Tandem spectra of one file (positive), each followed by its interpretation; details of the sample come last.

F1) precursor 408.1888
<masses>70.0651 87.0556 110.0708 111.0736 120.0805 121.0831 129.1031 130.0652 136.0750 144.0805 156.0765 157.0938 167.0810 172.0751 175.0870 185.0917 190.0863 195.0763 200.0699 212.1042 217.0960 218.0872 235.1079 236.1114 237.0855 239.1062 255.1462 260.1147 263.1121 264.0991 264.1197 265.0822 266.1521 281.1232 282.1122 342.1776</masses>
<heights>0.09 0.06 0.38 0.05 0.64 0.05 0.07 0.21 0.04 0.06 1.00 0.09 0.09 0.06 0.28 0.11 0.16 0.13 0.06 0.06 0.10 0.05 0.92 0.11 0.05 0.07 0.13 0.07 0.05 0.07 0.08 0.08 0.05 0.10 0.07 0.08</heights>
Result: Ion formula probably C18H26N5O6+. (p = 0.51). Retention time: 186 s.
Peak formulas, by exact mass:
  342.1776: C14H24N5O5+
  281.1232: C12H17N4O4+
  265.0822: C12H13N2O5+
  264.1197: C9H18N3O6+
  260.1147: C12H14N5O2+
  255.1462: C13H21NO4+•
  235.1079: C12H15N2O3+
  200.0699: C12H10NO2+
  195.0763: C9H11N2O3+
  190.0863: C11H12NO2+
  185.0917: C8H13N2O3+
  175.0870: C10H11N2O+
  172.0751: C11H10NO+
  167.0810: C8H11N2O2+
  156.0765: C6H10N3O2+
  144.0805: C10H10N+
  136.0750: C8H10NO+
  130.0652: C9H8N+
  129.1031: C6H13N2O+
  120.0805: C8H10N+
  110.0708: C5H8N3+
  87.0556: C3H7N2O+
  70.0651: C4H8N+
Chance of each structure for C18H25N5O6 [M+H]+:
  Asn-Phe-Gln, NC(=O)CCC(NC(=O)C(Cc1ccccc1)NC(=O)C(N)CC(N)=O)C(=O)O (11%)
  something else (89%)

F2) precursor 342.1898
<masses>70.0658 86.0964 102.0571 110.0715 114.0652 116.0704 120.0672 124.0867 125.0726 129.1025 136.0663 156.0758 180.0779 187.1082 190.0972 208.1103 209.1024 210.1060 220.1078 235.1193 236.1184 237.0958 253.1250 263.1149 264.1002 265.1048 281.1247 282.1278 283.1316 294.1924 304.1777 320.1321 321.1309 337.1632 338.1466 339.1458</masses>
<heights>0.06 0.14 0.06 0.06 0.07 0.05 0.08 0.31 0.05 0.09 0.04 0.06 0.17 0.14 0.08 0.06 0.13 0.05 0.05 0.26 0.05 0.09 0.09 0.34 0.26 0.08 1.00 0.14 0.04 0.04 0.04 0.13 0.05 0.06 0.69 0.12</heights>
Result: Small ions: 129.1025 C6H13N2O+, 124.0867 C6H10N3+, 110.0715 C5H8N3+, 86.0964 C5H12N+. Retention time: 174 s.

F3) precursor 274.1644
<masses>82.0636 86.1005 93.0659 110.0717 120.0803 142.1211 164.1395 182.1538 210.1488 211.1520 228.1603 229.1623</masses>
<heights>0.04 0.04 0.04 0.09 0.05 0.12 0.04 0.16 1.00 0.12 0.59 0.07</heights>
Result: Likely formula C13H23NO5 ([M+H]+, ion C13H24NO5+). (p = 0.89). Retention time: 178 s.
Peak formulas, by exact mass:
  210.1488: C12H20NO2+
  182.1538: C11H20NO+
  120.0803: C8H10N+

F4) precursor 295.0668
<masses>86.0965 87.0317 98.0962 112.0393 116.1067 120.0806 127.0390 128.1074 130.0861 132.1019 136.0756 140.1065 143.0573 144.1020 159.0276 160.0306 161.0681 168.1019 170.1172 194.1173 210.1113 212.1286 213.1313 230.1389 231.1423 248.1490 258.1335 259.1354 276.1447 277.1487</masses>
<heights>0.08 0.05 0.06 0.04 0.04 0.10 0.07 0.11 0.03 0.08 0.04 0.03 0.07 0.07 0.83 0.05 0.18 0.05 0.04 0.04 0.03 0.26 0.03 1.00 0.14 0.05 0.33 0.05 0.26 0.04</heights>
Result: Ion formula probably C10H8N8NaO2+. This ion alone may not settle the call. Some main peaks are unassigned, so the spectrum may be mixed. Retention time: 21 s.

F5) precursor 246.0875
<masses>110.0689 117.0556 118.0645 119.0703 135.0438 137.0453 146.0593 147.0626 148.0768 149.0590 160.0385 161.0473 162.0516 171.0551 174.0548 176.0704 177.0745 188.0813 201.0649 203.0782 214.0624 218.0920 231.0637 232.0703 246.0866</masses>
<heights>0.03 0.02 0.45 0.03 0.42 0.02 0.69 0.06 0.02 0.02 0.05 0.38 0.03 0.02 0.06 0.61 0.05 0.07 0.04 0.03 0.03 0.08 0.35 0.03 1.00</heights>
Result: Tentatively CN1C(=Cc2ccc3c(c2)OCO3)C(=O)N=C1N (C12H11N3O3, [M+H]+). Class: Carboxylic acids and derivatives. (p = 0.59). Retention time: 202 s.
Peak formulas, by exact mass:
  246.0866: C12H12N3O3+ precursor
  231.0637: C11H9N3O3+•
  218.0920: C11H12N3O2+
  201.0649: C11H9N2O2+
  188.0813: C10H10N3O+
  176.0704: C10H10NO2+
  174.0548: C10H8NO2+
  161.0473: C9H7NO2+•
  160.0385: C9H6NO2+
  146.0593: C9H8NO+
  135.0438: C8H7O2+
  118.0645: C8H8N+
Chance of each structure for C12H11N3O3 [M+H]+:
  CN1C(=Cc2ccc3c(c2)OCO3)C(=O)N=C1N (59%)
  something else (41%)

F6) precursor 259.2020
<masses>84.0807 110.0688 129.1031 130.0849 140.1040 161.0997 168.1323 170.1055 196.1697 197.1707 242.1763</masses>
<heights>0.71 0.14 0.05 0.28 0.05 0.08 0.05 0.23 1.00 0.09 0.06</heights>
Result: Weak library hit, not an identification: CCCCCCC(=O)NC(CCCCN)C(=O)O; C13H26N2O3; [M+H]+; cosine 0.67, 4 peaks. Candidate ion formulas, none certain: C13H27N2O3+, score 0.78. If right, neutral C13H26N2O3, [M+H]+. Under C13H27N2O3+: fragments: 196.1697 C12H22NO+, 129.1031 C6H13N2O+, 84.0807 C5H10N+. Retention time: 55 s.

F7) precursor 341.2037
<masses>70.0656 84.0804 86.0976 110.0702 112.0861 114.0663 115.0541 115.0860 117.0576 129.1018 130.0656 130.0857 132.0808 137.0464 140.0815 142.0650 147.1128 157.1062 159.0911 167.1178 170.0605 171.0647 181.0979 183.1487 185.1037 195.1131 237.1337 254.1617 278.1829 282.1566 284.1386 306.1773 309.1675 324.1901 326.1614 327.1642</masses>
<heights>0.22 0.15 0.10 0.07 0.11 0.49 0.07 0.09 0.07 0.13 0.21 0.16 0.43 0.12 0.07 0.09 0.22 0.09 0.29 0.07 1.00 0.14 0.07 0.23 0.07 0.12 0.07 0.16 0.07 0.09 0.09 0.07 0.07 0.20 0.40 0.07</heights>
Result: Small ions: 159.0911 C10H11N2+, 147.1128 C6H15N2O2+, 142.0650 C10H8N+, 140.0815 C6H10N3O+, 132.0808 C9H10N+, 130.0656 C9H8N+, 129.1018 C6H13N2O+, 115.0860 C5H11N2O+, 115.0541 C9H7+, 114.0663 C4H8N3O+, 84.0804 C5H10N+, 70.0656 C4H8N+. Often a marker: 159.0911 (tryptophan immonium), 130.0656 (indole methylene), 84.0804 (lysine or pipecolate immonium); isomers are possible. Retention time: 207 s.

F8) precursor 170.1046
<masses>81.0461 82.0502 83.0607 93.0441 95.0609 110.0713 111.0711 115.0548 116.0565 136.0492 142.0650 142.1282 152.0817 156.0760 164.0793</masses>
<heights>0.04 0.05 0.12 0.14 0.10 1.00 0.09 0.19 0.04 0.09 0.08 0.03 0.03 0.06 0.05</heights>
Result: Small ions: 110.0713 C5H8N3+, 95.0609 C5H7N2+, 93.0441 C5H5N2+, 83.0607 C4H7N2+. Often a marker: 110.0713 (histidine immonium); isomers are possible. Retention time: 55 s.

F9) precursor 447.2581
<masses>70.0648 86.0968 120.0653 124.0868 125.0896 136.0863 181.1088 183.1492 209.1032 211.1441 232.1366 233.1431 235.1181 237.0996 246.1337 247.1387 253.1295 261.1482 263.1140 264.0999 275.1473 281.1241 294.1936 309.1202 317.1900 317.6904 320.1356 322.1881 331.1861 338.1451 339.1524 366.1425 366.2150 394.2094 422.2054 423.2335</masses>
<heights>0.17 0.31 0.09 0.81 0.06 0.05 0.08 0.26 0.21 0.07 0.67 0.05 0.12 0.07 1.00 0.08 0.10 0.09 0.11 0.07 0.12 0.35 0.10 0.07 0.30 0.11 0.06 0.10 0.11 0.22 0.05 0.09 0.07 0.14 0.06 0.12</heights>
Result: Small ions: 124.0868 C6H10N3+, 120.0653 C4H10NO3+, 86.0968 C5H12N+, 70.0648 C4H8N+. Often a marker: 86.0968 (leucine or isoleucine immonium), 70.0648 (proline immonium); isomers are possible. Retention time: 210 s.

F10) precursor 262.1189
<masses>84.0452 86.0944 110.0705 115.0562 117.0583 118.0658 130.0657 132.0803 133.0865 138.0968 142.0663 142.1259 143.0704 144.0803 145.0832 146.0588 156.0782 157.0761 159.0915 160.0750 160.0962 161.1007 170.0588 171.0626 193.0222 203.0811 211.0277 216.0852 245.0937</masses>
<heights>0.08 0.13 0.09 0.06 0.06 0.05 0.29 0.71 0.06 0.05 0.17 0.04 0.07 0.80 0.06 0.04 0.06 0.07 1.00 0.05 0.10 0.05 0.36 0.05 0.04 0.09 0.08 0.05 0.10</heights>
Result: [M+H]+ of C13H15N3O3; probably Trp-gly, NC(Cc1c[nH]c2ccccc12)C(=O)NCC(=O)O or a near isomer. Class: Carboxylic acids and derivatives. (p = 0.88). Retention time: 61 s.
Peak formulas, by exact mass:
  203.0811: C11H11N2O2+
  160.0750: C10H10NO+
  159.0915: C10H11N2+
  157.0761: C10H9N2+
  144.0803: C10H10N+
  132.0803: C9H10N+
  130.0657: C9H8N+
  118.0658: C8H8N+
  110.0705: C5H8N3+
  84.0452: C4H6NO+
Chance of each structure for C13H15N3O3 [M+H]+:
  Trp-gly, NC(Cc1c[nH]c2ccccc12)C(=O)NCC(=O)O (88%)
  something else (12%)

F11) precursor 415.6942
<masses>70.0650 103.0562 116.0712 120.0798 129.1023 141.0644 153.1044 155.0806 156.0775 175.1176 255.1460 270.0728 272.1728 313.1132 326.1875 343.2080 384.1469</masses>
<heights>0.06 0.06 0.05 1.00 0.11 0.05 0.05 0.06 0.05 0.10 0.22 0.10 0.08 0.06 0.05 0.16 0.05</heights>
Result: Small ions: 129.1023 C6H13N2O+, 70.0650 C4H8N+. Retention time: 169 s.

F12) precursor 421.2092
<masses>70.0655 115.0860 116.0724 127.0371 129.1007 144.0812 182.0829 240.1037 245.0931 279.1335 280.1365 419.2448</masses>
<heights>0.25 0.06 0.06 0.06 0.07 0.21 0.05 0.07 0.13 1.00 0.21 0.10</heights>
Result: Likely formula C20H28N4O6 ([M+H]+, ion C20H29N4O6+). (p = 0.76). Retention time: 67 s.
Peak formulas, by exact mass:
  279.1335: C14H19N2O4+
  144.0812: C10H10N+
  115.0860: C5H11N2O+
  70.0655: C4H8N+

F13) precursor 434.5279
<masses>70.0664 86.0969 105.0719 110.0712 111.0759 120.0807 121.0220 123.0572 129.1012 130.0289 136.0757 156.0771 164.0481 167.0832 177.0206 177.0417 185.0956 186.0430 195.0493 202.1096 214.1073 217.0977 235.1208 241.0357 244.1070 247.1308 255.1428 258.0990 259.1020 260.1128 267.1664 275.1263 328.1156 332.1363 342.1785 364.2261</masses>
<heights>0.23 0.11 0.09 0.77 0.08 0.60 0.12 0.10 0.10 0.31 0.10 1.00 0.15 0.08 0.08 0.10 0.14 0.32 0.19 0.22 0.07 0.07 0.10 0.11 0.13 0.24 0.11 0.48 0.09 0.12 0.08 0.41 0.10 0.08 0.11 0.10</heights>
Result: Small ions: 136.0757 C8H10NO+, 120.0807 C8H10N+, 110.0712 C5H8N3+, 86.0969 C5H12N+. Often a marker: 120.0807 (phenylalanine immonium), 110.0712 (histidine immonium); isomers are possible. Retention time: 181 s.

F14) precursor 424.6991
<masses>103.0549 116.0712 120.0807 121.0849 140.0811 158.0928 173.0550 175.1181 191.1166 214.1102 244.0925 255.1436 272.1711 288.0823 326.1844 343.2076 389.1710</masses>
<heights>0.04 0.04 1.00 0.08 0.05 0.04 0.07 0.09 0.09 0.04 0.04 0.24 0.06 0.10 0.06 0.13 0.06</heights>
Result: Small ions: 173.0550 C6H9N2O4+, 120.0807 C8H10N+. Often a marker: 120.0807 (phenylalanine immonium); isomers are possible. Retention time: 84 s.

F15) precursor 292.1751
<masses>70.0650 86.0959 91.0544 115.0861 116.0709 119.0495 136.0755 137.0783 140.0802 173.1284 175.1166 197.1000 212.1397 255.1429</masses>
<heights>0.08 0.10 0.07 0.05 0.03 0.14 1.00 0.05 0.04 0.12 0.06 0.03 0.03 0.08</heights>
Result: Candidate ion formulas, none certain: C13H26NO6+, score 0.40. Small ions: 173.1284 C8H17N2O2+, 115.0861 C5H11N2O+, 91.0544 C7H7+, 86.0959 C5H12N+, 70.0650 C4H8N+. Retention time: 130 s.

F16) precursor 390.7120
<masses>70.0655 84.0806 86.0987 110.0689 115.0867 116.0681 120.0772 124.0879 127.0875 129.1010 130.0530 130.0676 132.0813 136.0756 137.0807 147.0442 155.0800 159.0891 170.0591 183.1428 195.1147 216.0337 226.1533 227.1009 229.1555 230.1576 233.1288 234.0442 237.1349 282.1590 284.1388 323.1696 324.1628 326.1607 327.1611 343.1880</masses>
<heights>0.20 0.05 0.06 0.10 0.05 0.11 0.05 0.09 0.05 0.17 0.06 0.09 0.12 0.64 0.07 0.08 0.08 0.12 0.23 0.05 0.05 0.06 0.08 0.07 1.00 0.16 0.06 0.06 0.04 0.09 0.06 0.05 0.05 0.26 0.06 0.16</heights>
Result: Small ions: 136.0756 C8H10NO+, 132.0813 C9H10N+, 70.0655 C4H8N+. Often a marker: 136.0756 (tyrosine immonium), 70.0655 (proline immonium); isomers are possible. Retention time: 209 s.

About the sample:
Source given for the study: food metagenome
Acquired on: maXis
Method: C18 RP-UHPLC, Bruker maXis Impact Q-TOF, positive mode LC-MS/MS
Material: food and beverage
Extract: ethanol
Title: Global Foodomics dataset 3500
Repository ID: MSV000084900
